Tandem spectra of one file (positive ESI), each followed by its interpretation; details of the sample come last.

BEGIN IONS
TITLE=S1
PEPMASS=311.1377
267.1310 62
265.1150 62
260.1238 131
256.1098 80
252.1239 77
251.1174 999 C16H15N2O+
244.1123 210
243.1212 370
242.1131 130
238.1261 66
237.1191 62
237.1038 83
229.0857 67 C14H13O3+
222.0952 80
215.0880 66
213.0753 62
206.0822 73
201.0900 195 C13H13O2+
200.0858 73
194.0842 123 C13H10N2+•
193.0772 69
97.1011 70 C7H13+
95.0848 108 C7H11+
83.0876 74
81.0704 61 C6H9+
71.0870 82
57.0697 142 C4H9+
55.0550 64 C4H7+
END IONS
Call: [M+H]+ of C18H18N2O3; a weak lead is Orantinib, Cc1[nH]c(C=C2C(O)=Nc3ccccc32)c(C)c1CCC(=O)O or something close to it. RT = 26.2 min.
Structure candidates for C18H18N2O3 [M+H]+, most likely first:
- Orantinib, Cc1[nH]c(C=C2C(O)=Nc3ccccc32)c(C)c1CCC(=O)O, p=48%
- something else, p=52%

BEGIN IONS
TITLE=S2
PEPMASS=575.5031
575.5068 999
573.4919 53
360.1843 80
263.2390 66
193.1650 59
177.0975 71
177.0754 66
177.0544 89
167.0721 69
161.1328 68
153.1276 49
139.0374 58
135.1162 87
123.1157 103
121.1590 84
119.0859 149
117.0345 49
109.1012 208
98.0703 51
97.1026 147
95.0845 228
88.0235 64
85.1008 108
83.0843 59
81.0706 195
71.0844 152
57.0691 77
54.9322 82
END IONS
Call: Low-mass fragments fit 161.1328 C12H17+, 153.1276 C10H17O+, 135.1162 C10H15+, 119.0859 C9H11+, 109.1012 C8H13+, 98.0703 C4H8N3+, 95.0845 C7H11+, 85.1008 C6H13+, 83.0843 C6H11+, 81.0706 C6H9+, 71.0844 C5H11+, 57.0691 C4H9+. Formula candidates: C37H67O4+ 0.19. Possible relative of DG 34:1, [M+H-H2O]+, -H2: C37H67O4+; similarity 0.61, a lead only. RT = 26.3 min

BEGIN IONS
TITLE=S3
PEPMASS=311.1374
281.1263 74 C17H17N2O2+
267.1316 97
265.1171 204
260.1224 136
258.1125 73 C15H16NO3+
256.1113 149
252.1200 175
251.1178 999 C16H15N2O+
244.1096 366 C15H16O3+•
243.1198 433
242.1116 98
237.1153 73
222.0960 94
221.0882 79
215.0885 114
213.0916 90 C14H13O2+
208.0964 96 C11H14NO3+
207.0759 63 C10H11N2O3+
206.0866 75
201.0908 226 C13H13O2+
200.0859 84
195.0916 66 C13H11N2+
195.0797 63 C14H11O+
194.0856 95
187.0738 65 C12H11O2+
85.1013 96 C6H13+
57.0697 155 C4H9+
55.0538 90 C4H7+
END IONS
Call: [M+H]+ of C18H18N2O3; a weak lead is Orantinib, Cc1[nH]c(C=C2C(O)=Nc3ccccc32)c(C)c1CCC(=O)O or something close to it. RT = 26.2 min.
Structure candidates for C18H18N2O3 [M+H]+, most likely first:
- Orantinib, Cc1[nH]c(C=C2C(O)=Nc3ccccc32)c(C)c1CCC(=O)O, p=48%
- something else, p=52%

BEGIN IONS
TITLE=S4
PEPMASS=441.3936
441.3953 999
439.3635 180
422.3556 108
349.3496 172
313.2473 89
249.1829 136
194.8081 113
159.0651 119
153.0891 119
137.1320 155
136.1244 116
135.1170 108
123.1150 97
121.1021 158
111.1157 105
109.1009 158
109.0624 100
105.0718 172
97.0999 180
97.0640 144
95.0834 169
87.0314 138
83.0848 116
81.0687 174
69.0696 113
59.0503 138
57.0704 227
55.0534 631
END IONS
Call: Ion formula C27H53O4+; adduct and structure open. This scan alone may not settle the call. RT = 26.2 min

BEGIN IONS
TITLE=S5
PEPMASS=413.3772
413.3799 999 C29H49O+ (precursor)
257.2250 148 C19H29+
243.2080 114
215.1783 95 C16H23+
201.1591 116
189.1643 206 C14H21+
187.1508 105
175.1475 124 C13H19+
161.1323 174 C12H17+
159.1173 105 C12H15+
151.1453 87
149.1325 471 C11H17+
147.1171 187 C11H15+
145.1037 87
133.1006 186 C10H13+
127.1116 84 C8H15O+
123.1164 194 C9H15+
121.1003 120 C9H13+
119.0831 174
109.1009 560 C8H13+
107.0859 129 C8H11+
105.0684 138
95.0852 286 C7H11+
83.0846 125 C6H11+
81.0696 122 C6H9+
69.0710 94
67.0538 94 C5H7+
55.0530 110
END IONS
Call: Ion formula probably C29H49O+. RT = 26.2 min.
Structure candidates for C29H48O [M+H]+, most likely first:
- C=C(C)C(CCO)CCC(C)C1CCC2C3=CCC4CCCCC4(C)C3CCC21C, p=14%
- CCC(C=CC(C)C1CCC2C3=CCC4CCCCC4(C)C3CCC21C)C(C)CO, p=12%
- something else, p=74%

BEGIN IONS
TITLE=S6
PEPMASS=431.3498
431.3524 510 C28H47O3+ (precursor)
429.3799 223
404.3603 168
283.2112 147
277.1781 136 C17H25O3+
207.1017 138 C12H15O3+
194.1252 133
193.0877 122
189.0918 174 C12H13O2+
187.1549 144
179.0695 212 C10H11O3+
173.1290 119
168.0773 155 C9H12O3+•
167.0707 999 C9H11O3+
165.0906 193 C10H13O2+
165.0572 149
163.1094 119
151.0756 266 C9H11O2+
139.0383 195 C7H7O3+
130.9351 149
111.1166 239 C8H15+
109.0998 239
99.1170 136 C7H15+
85.1014 307 C6H13+
81.0677 128
69.0698 130 C5H9+
69.0473 220
57.0707 261 C4H9+
END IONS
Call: Ion formula probably C28H47O3+. RT = 26.2 min

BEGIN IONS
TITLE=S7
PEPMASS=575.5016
575.5040 999 C37H67O4+ (precursor)
487.3210 103
457.2540 96
317.2455 94 C21H33O2+
314.2705 110
313.2770 98
271.1542 103
184.8423 137
177.0523 142
166.1703 103
163.1459 106
147.1168 94 C11H15+
134.1065 135
128.1446 101
123.1158 290 C9H15+
109.1023 132
97.1005 154 C7H13+
95.0853 648 C7H11+
93.0680 170
91.0518 86
83.0849 161 C6H11+
81.0698 353 C6H9+
79.0532 89 C6H7+
71.0852 363 C5H11+
71.0501 91
67.0547 106 C5H7+
57.0700 495 C4H9+
55.0852 94
END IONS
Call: Ion C37H67O4+, likely [M+H-H2O]+ of C37H68O5; structure open. Class: Glycerolipids. RT = 26.3 min

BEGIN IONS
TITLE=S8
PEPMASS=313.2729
313.2701 452 C19H37O3+ (precursor)
311.0986 78
260.1287 85
257.2494 97
257.1135 241
256.1139 103
252.1219 266
251.1169 295
245.1122 121
244.1121 89
243.1178 141
216.1014 77
193.0772 80
182.0898 92
123.1182 97
97.0995 88
95.0854 254 C7H11+
90.0618 77
89.0598 77
85.1002 197 C6H13+
83.0856 250 C6H11+
71.0861 544 C5H11+
69.0694 254 C5H9+
57.0697 999 C4H9+
57.0330 424 C3H5O+
56.0566 92
55.0639 78
55.0533 172 C4H7+
END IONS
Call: Ion formula C19H37O3+; adduct and structure open. RT = 26.2 min

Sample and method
Sample origin: Nepenthes x ventrata
Instrument: Bruker Daltonics maXis series
Preparation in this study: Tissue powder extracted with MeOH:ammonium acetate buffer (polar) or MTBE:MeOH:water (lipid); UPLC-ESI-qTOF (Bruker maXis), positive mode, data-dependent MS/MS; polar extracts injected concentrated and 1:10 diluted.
Treatment: fed Drosophila melanogaster
Extract: polar (methanol buffer)
Time: 72 h
Method: concentrated injection, positive mode
Material: leaf blade
Title: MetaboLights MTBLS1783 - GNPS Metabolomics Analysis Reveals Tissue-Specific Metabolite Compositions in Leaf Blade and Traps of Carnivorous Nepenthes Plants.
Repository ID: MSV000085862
